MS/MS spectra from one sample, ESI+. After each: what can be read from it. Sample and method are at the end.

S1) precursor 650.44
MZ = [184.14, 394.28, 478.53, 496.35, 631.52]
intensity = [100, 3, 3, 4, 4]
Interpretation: Best ion formula, uncertain: C33H65NO9P+. A better scan would help confirm this. Observed at 44.8 min. Collision energy 35.

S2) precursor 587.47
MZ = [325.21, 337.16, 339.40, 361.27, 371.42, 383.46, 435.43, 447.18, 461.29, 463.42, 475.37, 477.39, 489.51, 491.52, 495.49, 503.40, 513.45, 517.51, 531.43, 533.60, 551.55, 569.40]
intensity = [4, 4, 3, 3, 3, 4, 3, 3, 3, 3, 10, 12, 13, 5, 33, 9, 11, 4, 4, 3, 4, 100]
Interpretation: Best ion formula, uncertain: C37H63O5+. A better scan would help confirm this. Observed at 41.3 min. Collision energy 35.

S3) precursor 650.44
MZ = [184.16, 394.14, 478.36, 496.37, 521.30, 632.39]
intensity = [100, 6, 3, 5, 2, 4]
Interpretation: Best ion formula, uncertain: C33H65NO9P+. A better scan would help confirm this. Observed at 44.7 min. Collision energy 35.

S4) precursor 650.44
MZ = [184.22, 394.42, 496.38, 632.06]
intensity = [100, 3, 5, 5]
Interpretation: Best ion formula, uncertain: C33H65NO9P+. A better scan would help confirm this. Observed at 44.8 min. Collision energy 35.

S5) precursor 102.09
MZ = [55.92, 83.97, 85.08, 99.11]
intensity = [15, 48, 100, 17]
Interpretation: Best ion formula, uncertain: C5H12NO+. A better scan would help confirm this. Observed at 42.8 min. Collision energy 35.

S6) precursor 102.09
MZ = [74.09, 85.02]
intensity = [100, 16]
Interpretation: Best ion formula, uncertain: C5H12NO+. Observed at 42.3 min. Collision energy 35.

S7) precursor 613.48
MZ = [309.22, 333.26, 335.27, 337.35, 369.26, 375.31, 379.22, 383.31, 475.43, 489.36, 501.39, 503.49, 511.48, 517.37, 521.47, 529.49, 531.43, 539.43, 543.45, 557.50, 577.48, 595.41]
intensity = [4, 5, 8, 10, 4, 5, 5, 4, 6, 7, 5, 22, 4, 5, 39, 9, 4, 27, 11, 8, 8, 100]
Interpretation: Best ion formula, uncertain: C39H65O5+. A better scan would help confirm this. Observed at 45.0 min. Collision energy 35.

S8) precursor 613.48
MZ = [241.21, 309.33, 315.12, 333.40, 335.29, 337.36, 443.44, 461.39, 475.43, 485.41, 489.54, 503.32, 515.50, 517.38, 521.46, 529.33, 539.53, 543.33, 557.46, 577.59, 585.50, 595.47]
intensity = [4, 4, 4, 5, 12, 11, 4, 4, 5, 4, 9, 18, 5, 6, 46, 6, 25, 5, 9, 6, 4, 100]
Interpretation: Best ion formula, uncertain: C39H65O5+. Observed at 45.0 min. Collision energy 35.

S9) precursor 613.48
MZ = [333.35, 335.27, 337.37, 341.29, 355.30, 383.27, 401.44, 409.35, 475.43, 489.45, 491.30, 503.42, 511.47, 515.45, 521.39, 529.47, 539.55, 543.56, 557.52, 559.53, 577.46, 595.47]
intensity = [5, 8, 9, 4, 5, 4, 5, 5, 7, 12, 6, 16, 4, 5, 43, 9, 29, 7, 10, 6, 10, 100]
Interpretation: Best ion formula, uncertain: C39H65O5+. Observed at 45.1 min. Collision energy 35.

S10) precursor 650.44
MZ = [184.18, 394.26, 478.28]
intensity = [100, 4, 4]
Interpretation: Best ion formula, uncertain: C33H65NO9P+. A better scan would help confirm this. Observed at 44.6 min. Collision energy 35.

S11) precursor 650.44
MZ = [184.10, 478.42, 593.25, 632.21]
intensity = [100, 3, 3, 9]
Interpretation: Best ion formula, uncertain: C33H65NO9P+. A better scan would help confirm this. Observed at 44.9 min. Collision energy 35.

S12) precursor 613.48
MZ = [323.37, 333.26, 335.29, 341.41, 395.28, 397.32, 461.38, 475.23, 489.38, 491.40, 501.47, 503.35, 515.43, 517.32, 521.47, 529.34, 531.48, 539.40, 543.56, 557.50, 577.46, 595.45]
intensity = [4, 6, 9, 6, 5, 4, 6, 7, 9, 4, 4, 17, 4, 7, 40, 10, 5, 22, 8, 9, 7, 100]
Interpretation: Best ion formula, uncertain: C39H65O5+. A better scan would help confirm this. Observed at 44.9 min. Collision energy 35.

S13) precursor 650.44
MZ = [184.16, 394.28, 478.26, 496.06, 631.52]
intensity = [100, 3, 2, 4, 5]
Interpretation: Best ion formula, uncertain: C33H65NO9P+. A better scan would help confirm this. Observed at 44.7 min. Collision energy 35.

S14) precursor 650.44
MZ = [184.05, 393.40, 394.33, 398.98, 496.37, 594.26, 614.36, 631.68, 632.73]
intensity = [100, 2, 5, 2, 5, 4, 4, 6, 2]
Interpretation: Tentatively the lipid PC 25:1;O (C33H64NO9P, [M+H]+). A better scan would help confirm this. Observed at 45.0 min. Collision energy 35.

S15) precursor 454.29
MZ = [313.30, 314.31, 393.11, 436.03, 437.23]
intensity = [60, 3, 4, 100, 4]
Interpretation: Best ion formula, uncertain: C21H45NO7P+. Observed at 41.9 min. Collision energy 35.

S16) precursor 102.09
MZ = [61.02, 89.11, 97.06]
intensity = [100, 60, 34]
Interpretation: The ion is C5H12NO+. A better scan would help confirm this. Observed at 41.3 min. Collision energy 35.

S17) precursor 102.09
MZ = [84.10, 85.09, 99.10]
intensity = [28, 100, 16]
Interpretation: Best ion formula, uncertain: C5H12NO+. Observed at 41.8 min. Collision energy 35.

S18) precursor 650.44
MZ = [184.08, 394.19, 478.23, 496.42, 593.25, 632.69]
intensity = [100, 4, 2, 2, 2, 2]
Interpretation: Tentatively the lipid PC 25:1;O (C33H64NO9P, [M+H]+). A better scan would help confirm this. Observed at 44.9 min. Collision energy 35.

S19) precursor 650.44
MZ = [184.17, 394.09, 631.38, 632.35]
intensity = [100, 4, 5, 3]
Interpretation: Best ion formula, uncertain: C33H65NO9P+. A better scan would help confirm this. Observed at 44.6 min. Collision energy 35.

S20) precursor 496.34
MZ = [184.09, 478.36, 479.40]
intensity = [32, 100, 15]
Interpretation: Best ion formula, uncertain: C24H51NO7P+. Observed at 43.6 min. Collision energy 35.

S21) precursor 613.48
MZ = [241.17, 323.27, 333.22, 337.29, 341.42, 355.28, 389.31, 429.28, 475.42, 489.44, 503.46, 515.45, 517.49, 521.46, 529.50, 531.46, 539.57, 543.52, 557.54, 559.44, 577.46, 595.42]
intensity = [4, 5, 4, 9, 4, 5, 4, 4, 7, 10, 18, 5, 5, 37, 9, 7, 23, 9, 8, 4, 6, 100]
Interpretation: Best ion formula, uncertain: C39H65O5+. A better scan would help confirm this. Observed at 44.9 min. Collision energy 35.

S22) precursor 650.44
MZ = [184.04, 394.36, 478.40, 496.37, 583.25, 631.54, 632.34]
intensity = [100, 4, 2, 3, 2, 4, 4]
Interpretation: Tentatively the lipid PC 25:1;O (C33H64NO9P, [M+H]+). A better scan would help confirm this. Observed at 45.0 min. Collision energy 35.

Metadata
Listed for the study as a whole: Physcomitrium patens, blank sample
Instrument: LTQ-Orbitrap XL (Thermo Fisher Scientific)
This injection: treatment: control; tissue: gametophore; strain: Gransden
Project: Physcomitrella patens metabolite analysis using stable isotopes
